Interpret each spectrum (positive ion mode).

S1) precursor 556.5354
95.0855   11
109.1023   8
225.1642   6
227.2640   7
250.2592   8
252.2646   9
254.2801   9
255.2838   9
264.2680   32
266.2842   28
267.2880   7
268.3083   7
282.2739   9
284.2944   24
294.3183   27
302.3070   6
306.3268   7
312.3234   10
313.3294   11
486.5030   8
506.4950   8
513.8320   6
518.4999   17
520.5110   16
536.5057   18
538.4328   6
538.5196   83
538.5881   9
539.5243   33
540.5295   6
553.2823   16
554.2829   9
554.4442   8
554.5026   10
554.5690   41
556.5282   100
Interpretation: Tentatively the lipid Cer 34:0;O3 (C34H69NO4, [M+H]+). Confidence 0.59. Retention time: 806 s.
Peak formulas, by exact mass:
  556.5282 = C34H70NO4+ (precursor)
  538.5196 = C34H68NO3+ (loss of H2O)
  520.5110 = C34H66NO2+ (loss of 2 H2O)
  506.4950 = C33H64NO2+ (loss of CH6O2)
  312.3234 = C20H42NO+
  302.3070 = C18H40NO2+
  294.3183 = C20H40N+
  284.2944 = C18H38NO+
  266.2842 = C18H36N+
  264.2680 = C18H34N+
  109.1023 = C8H13+
  95.0855 = C7H11+

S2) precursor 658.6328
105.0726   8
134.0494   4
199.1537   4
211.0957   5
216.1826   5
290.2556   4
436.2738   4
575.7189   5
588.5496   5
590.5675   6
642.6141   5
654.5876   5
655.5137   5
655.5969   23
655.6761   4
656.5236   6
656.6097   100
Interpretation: Likely inorganic or metal-containing ion. This scan alone may not settle the call. Confidence 0.78. Retention time: 810 s.

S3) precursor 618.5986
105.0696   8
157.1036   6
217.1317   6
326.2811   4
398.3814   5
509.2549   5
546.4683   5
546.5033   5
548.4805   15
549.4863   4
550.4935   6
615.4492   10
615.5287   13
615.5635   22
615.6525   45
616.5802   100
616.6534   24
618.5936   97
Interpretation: Likely inorganic or metal-containing ion. Confidence 0.80. Retention time: 811 s.

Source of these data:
Organism or sample type: Cyanobacteria
Instrument: maXis
Study design: A crude extract library of field-collected marine cyanobacteria from Panama and the Red Sea, profiled by LC-MS/MS for natural product discovery. Each run is a different field collection, with no designed comparison between groups.
Preparation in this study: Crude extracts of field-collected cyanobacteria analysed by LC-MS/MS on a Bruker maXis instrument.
Method: maXis LC-MS/MS
Material: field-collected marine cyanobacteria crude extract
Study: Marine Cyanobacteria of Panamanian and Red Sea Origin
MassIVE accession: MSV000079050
